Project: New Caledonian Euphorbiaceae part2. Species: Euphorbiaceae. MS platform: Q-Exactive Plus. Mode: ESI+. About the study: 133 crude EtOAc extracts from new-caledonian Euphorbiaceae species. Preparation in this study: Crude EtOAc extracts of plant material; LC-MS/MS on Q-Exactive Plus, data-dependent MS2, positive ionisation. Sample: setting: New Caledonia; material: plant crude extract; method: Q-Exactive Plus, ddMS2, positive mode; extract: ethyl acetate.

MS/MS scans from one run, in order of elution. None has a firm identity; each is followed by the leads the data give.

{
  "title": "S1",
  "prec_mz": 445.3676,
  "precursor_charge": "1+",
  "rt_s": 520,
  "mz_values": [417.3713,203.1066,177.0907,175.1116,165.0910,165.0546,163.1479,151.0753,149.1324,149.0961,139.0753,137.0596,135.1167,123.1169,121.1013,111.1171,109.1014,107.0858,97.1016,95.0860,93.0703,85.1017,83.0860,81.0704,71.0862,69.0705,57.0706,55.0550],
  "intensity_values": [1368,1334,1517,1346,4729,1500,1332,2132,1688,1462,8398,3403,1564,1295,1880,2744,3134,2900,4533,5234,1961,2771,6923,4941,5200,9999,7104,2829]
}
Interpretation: By mass alone: 163.1479 C12H19+, 149.1324 C11H17+, 149.0961 C10H13O+, 111.1171 C8H15+, 109.1014 C8H13+, 107.0858 C8H11+, 97.1016 C7H13+, 95.0860 C7H11+, 93.0703 C7H9+, 85.1017 C6H13+, 83.0860 C6H11+, 81.0704 C6H9+, 71.0862 C5H11+, 69.0705 C5H9+.

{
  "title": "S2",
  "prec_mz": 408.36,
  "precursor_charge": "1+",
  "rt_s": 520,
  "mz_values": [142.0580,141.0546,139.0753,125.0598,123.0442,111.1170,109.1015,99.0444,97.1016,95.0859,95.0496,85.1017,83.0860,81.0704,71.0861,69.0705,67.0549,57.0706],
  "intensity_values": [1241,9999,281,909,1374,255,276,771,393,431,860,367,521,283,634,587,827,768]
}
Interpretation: By mass alone: 141.0546 C7H9O3+, 125.0598 C7H9O2+, 123.0442 C7H7O2+, 99.0444 C5H7O2+, 95.0496 C6H7O+, 83.0860 C6H11+, 71.0861 C5H11+, 69.0705 C5H9+, 67.0549 C5H7+.

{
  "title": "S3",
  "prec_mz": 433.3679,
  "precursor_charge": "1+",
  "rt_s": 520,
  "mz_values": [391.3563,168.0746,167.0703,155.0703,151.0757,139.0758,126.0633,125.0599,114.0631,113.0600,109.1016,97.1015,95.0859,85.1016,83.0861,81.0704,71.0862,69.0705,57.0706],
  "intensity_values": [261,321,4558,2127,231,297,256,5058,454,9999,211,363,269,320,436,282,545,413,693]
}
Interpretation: By mass alone: 155.0703 C8H11O3+, 125.0599 C7H9O2+, 113.0600 C6H9O2+, 71.0862 C5H11+.
